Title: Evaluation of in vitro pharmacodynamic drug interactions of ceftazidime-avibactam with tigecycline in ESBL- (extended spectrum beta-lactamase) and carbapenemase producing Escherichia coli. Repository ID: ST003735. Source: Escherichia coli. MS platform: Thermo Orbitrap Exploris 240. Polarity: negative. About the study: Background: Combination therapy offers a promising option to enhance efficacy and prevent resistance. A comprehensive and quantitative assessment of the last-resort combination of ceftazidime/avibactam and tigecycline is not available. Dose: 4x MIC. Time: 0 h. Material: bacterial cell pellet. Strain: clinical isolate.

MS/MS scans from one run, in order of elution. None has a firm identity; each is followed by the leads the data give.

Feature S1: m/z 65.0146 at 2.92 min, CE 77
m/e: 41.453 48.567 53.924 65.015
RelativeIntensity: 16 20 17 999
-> The ion is C3HN2-. This scan alone may not settle the call.

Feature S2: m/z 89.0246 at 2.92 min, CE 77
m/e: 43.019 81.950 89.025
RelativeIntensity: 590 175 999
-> The ion is C3H5O3-. This scan alone may not settle the call. Estimated probability 0.98.
Fragment ions: 43.019 C2H3O- (loss of CH2O2) | 89.025 C3H5O3- precursor

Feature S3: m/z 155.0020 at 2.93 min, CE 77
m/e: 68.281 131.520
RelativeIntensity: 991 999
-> Best ion formula, uncertain: C3H7O5S-. Another ion of the same compound would help confirm this.

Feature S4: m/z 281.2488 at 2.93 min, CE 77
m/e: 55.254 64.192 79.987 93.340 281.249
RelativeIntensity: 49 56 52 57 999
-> The ion is C18H33O2-. This scan alone may not settle the call.

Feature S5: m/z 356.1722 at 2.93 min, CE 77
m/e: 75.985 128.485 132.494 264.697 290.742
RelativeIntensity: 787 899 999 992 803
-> Best ion formula, uncertain: C17H26NO7-. This scan alone may not settle the call. Some main peaks are unassigned, so the spectrum may be mixed.

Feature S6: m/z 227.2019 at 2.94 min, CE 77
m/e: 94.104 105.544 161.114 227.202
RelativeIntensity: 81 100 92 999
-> The ion is C14H27O2-. This scan alone may not settle the call.

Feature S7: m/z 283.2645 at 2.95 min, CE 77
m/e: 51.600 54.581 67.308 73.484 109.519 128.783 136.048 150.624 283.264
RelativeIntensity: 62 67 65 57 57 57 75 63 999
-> Best ion formula, uncertain: C18H35O2-. This scan alone may not settle the call.

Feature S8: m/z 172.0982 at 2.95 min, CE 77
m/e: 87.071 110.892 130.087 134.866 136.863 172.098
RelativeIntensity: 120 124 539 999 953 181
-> C8H14NO3-; most likely C8H15NO3 as [M-H]-. No structure assigned. Some main peaks are unassigned, so the spectrum may be mixed. The spectrum may be mixed.

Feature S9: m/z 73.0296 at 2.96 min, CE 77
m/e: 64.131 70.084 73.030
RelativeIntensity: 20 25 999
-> The ion is C3H5O2-. This scan alone may not settle the call.

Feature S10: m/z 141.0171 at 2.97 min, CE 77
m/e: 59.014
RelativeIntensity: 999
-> Best ion formula, uncertain: C4H6NaO4-. Another ion of the same compound would help confirm this. Estimated probability 0.87.
Fragment ions: 59.014 C2H3O2- (loss of C2H3NaO2)

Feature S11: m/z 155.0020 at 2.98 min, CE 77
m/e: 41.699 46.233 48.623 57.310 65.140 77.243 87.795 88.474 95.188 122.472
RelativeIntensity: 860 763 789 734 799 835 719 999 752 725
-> Best ion formula, uncertain: C3H7O5S-. Another ion of the same compound would help confirm this. Some main peaks are unassigned, so the spectrum may be mixed.

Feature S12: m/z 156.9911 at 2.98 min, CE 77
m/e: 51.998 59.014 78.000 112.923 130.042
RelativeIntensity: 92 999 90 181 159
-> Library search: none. No confident formula. Mass differences fit H3PO4 to 59.014. The spectrum may be mixed.

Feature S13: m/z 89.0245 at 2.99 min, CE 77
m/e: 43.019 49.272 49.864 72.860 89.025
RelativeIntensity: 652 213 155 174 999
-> The ion is C3H5O3-. This scan alone may not settle the call. Estimated probability 0.98.
Fragment ions: 43.019 C2H3O- (loss of CH2O2) | 89.025 C3H5O3- precursor

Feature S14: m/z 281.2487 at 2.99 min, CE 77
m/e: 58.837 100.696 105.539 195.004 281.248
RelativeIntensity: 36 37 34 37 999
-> The ion is C18H33O2-. This scan alone may not settle the call.

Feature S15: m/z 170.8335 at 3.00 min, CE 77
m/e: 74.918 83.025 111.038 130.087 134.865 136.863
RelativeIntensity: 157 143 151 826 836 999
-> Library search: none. No confident formula.

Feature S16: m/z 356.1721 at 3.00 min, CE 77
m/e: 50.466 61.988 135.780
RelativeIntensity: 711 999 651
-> Best ion formula, uncertain: C17H26NO7-. This scan alone may not settle the call. Some main peaks are unassigned, so the spectrum may be mixed.

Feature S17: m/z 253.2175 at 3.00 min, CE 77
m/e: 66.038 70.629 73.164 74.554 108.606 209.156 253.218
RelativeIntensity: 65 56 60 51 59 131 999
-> The ion is C16H29O2-. This scan alone may not settle the call.

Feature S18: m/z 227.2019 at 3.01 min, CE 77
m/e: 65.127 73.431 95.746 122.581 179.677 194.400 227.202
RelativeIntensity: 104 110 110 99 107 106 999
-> The ion is C14H27O2-. This scan alone may not settle the call.

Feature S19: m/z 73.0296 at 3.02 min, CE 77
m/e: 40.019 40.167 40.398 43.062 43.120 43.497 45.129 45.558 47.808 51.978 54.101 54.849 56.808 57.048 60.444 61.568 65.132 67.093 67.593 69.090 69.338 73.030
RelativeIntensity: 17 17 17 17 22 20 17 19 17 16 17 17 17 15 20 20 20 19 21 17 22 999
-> The ion is C3H5O2-.
